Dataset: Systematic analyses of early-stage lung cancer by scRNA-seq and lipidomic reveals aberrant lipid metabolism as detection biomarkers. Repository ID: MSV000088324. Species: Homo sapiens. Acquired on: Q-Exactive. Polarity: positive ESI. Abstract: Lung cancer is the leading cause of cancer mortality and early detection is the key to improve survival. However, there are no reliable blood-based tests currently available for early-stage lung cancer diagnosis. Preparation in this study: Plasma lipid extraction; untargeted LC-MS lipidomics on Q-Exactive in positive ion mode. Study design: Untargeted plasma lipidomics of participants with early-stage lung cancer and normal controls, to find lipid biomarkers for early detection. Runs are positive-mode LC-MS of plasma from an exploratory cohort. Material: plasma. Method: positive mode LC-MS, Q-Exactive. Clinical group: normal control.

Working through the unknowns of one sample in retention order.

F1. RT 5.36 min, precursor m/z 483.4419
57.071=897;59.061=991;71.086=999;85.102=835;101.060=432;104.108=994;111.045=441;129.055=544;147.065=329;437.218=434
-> By mass alone: 104.108 C5H14NO+, 85.102 C6H13+, 71.086 C5H11+, 59.061 C2H7N2+, 57.071 C4H9+.

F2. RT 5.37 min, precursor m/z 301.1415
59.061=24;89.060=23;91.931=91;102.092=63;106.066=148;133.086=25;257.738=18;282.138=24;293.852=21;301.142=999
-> By mass alone: 106.066 C7H8N+, 89.060 C4H9O2+, 59.061 C2H7N2+.

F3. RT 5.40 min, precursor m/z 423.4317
58.066=107 C3H8N+;84.082=253 C5H10N+;88.113=999 C5H14N+;123.117=97 C9H15+;423.432=229 precursor
-> Likely N-(2,2,6,6-tetramethylpiperidin-4-yl)octadecanamide, CCCCCCCCCCCCCCCCCC(=O)NC1CC(C)(C)NC(C)(C)C1 or a close isomer (C27H54N2O, [M+H]+). Estimated probability 0.74.
Possible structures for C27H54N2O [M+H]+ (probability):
- N-(2,2,6,6-tetramethylpiperidin-4-yl)octadecanamide, CCCCCCCCCCCCCCCCCC(=O)NC1CC(C)(C)NC(C)(C)C1, p=0.74
- other, p=0.26

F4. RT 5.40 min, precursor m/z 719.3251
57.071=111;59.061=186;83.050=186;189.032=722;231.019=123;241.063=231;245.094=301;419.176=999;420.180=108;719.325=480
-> By mass alone: 59.061 C2H7N2+, 57.071 C4H9+.

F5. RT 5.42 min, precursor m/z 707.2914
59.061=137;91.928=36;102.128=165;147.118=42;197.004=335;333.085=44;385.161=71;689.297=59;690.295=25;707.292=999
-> By mass alone: 147.118 C11H15+, 102.128 C6H16N+, 59.061 C2H7N2+.

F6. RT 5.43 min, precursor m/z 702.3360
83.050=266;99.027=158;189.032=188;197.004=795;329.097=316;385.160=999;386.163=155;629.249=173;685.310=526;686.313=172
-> Candidate ion formulas, none certain: C40H46F2N3O6+ 0.68. If C40H46F2N3O6+: assigned ions: 685.310 C40H43F2N2O6+, 629.249 C36H35F2N2O6+, 99.027 C2H5F2O2+, 83.050 C5H7O+. Mass differences fit NH3 to 685.310.

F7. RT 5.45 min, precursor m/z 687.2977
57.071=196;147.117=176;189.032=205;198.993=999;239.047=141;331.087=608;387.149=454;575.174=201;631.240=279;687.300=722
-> Mass differences fit C4H8 to 631.240. By mass alone: 147.117 C11H15+, 57.071 C4H9+.

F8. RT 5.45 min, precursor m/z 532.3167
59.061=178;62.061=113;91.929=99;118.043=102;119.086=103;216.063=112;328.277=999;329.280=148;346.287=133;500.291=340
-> Mass differences fit CH4O to 500.291. By mass alone: 119.086 C9H11+, 62.061 C2H8NO+, 59.061 C2H7N2+.

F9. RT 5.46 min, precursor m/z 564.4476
59.061=194;83.086=55 C6H11+;88.113=126;89.060=94;91.930=92;95.086=54 C7H11+;309.279=999 C20H37O2+;310.283=164;547.419=67
-> Likely CCCCCCCCC=CCCCCCCCC(=O)OCCOCCOCCOCCOCCOCCO or a close isomer (C30H58O8, [M+NH4]+). Class: Fatty Acyls. Estimated probability 0.70.
Possible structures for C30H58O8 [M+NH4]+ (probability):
- CCCCCCCCC=CCCCCCCCC(=O)OCCOCCOCCOCCOCCOCCO, p=0.70
- other, p=0.30

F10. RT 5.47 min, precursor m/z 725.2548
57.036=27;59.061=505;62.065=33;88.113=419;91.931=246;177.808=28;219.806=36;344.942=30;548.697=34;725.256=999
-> By mass alone: 88.113 C5H14N+, 59.061 C2H7N2+.

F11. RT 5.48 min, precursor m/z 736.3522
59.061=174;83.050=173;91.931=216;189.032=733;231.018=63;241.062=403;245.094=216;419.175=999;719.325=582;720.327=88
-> By mass alone: 59.061 C2H7N2+.

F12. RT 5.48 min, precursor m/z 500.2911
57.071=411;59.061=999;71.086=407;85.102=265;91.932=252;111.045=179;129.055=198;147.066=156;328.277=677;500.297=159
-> By mass alone: 85.102 C6H13+, 71.086 C5H11+, 59.061 C2H7N2+, 57.071 C4H9+.

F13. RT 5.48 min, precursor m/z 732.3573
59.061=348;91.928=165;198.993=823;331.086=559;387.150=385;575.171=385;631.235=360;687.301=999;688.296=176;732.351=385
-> Mass differences fit C2H7N to 687.301. By mass alone: 59.061 C2H7N2+.

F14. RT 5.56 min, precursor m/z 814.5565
59.061=220;71.074=84;86.097=447 C5H12N+;146.982=199 C2H5NaO4P+;184.074=203;631.492=999;632.494=310;755.484=238 C39H73NaO10P+;756.479=63 C38H72NNaO10P+;814.557=512 precursor
-> Likely the lipid PC 34:1;O2 (C42H82NO10P, [M+Na]+). Estimated probability 0.79.

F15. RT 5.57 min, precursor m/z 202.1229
174.092=434 C11H12NO+;175.095=34;202.123=999 precursor
-> [M+H]+ of C13H15NO; best candidate, uncertain: 6-ethoxy-2,4-dimethylquinoline, CCOc1ccc2nc(C)cc(C)c2c1. Estimated probability 0.66.
Possible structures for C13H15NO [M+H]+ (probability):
- 6-ethoxy-2,4-dimethylquinoline, CCOc1ccc2nc(C)cc(C)c2c1, p=0.66
- other, p=0.34

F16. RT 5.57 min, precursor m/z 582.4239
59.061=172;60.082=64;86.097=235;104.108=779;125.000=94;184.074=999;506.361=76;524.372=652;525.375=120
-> By mass alone: 104.108 C5H14NO+, 86.097 C5H12N+, 60.082 C3H10N+, 59.061 C2H7N2+.

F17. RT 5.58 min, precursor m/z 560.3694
59.061=192;86.097=190 C5H12N+;88.113=102 C5H14N+;104.108=999 C5H14NO+;146.982=247 C2H5NaO4P+;355.322=83 C22H43O3+;501.297=502 C24H47NaO7P+;502.301=96;560.369=502 precursor
-> Likely the lipid LPC 19:0 (C27H56NO7P, [M+Na]+). Estimated probability 0.88.

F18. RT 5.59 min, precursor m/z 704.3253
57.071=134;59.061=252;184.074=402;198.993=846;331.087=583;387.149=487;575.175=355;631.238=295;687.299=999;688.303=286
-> Candidate ion formulas, none certain: C38H44F2N5O6+ 0.84. If C38H44F2N5O6+: assigned ions: 687.299 C38H41F2N4O6+, 631.238 C34H33F2N4O6+, 575.175 C30H25F2N4O6+, 59.061 C2H7N2+, 57.071 C4H9+. Mass differences fit NH3 to 687.299.

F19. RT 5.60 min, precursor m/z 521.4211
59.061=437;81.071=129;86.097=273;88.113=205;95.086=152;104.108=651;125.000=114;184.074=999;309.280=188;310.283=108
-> By mass alone: 104.108 C5H14NO+, 95.086 C7H11+, 88.113 C5H14N+, 86.097 C5H12N+, 81.071 C6H9+, 59.061 C2H7N2+.

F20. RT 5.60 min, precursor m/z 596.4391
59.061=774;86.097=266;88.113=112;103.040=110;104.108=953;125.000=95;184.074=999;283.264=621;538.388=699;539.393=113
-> By mass alone: 104.108 C5H14NO+, 103.040 C4H7O3+, 88.113 C5H14N+, 86.097 C5H12N+, 59.061 C2H7N2+.

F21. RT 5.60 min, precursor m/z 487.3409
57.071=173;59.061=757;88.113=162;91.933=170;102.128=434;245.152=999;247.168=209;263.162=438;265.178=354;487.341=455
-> By mass alone: 102.128 C6H16N+, 88.113 C5H14N+, 59.061 C2H7N2+, 57.071 C4H9+.

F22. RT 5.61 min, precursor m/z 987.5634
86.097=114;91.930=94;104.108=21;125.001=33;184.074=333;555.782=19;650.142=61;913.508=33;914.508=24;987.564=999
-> By mass alone: 104.108 C5H14NO+, 86.097 C5H12N+.

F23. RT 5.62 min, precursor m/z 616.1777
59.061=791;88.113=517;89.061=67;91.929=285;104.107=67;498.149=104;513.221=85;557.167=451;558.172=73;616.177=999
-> By mass alone: 104.107 C5H14NO+, 89.061 C4H9O2+, 88.113 C5H14N+, 59.061 C2H7N2+.

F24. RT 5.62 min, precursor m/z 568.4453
59.061=601 C2H7N2+;73.029=109 C3H5O2+;86.097=175 C5H12N+;88.113=110 C5H14N+;89.061=75;102.129=75 C6H16N+;104.108=999 C5H14NO+;184.074=282;510.393=423 C26H57NO6P+;511.395=110
-> Tentative composition C28H63N3O6P+. Estimated probability 0.61.

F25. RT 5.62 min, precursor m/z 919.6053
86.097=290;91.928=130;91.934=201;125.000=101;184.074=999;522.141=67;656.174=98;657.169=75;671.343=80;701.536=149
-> By mass alone: 86.097 C5H12N+.

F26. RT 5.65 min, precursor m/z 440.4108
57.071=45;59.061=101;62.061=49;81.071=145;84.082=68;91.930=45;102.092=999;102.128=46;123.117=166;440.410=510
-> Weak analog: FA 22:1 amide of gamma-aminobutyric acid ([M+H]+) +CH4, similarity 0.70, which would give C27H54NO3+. Candidate ion formulas, none certain: C27H54NO3+ 0.68. If right, neutral C27H53NO3, [M+H]+. If C27H54NO3+: peaks explained: 123.117 C9H15+, 102.128 C6H16N+, 102.092 C5H12NO+, 84.082 C5H10N+, 81.071 C6H9+, 62.061 C2H8NO+, 57.071 C4H9+.

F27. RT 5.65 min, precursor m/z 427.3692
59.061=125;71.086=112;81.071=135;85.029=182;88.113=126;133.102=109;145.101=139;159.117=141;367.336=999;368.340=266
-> Candidate ion formulas, none certain: C28H47N2O+ 0.39. By mass alone: 159.117 C12H15+, 133.102 C10H13+, 88.113 C5H14N+, 85.029 C4H5O2+, 81.071 C6H9+, 71.086 C5H11+, 59.061 C2H7N2+.

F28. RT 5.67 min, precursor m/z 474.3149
57.071=151 C4H9+;59.061=645;88.113=262 C5H14N+;250.063=669 C12H13NO3P+;306.126=493 C16H21NO3P+;362.189=999 C20H29NO3P+;363.191=125;418.255=410 C24H37NO3P+;419.255=129;474.313=238 precursor
-> Tentative composition C28H45NO3P+. A better scan would help confirm this. Estimated probability 0.70.
Possible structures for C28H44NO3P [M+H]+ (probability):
- CC(C)(C)c1ccc(OP(N)(=O)Oc2ccc(C(C)(C)C)cc2C(C)(C)C)c(C(C)(C)C)c1 (in silico), p=0.11
- other, p=0.89

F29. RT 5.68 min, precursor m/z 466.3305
59.061=371;73.029=319 C3H5O2+;74.097=406 C4H12N+;84.081=164 C5H10N+;89.060=288;91.930=427;133.087=160;294.316=999 C20H40N+;312.325=363;466.329=839 precursor
-> Tentative composition C23H49NO6P+. Estimated probability 0.59.

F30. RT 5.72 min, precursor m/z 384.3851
57.071=87 C4H9+;59.061=124;71.086=66 C5H11+;72.082=131 C4H10N+;100.113=791 C6H14N+;103.076=220 C5H11O2+;118.123=139 C6H16NO+;311.295=653 C20H39O2+;312.298=80;384.384=999 precursor
-> [M+H]+ of C24H49NO2; a weak lead is Diethylaminoethyl stearate, CCCCCCCCCCCCCCCCCC(=O)OCCN(CC)CC or something close to it. Class: Fatty Acyls. Estimated probability 0.59.
Possible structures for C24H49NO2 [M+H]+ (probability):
- Diethylaminoethyl stearate, CCCCCCCCCCCCCCCCCC(=O)OCCN(CC)CC, p=0.59
- other, p=0.41
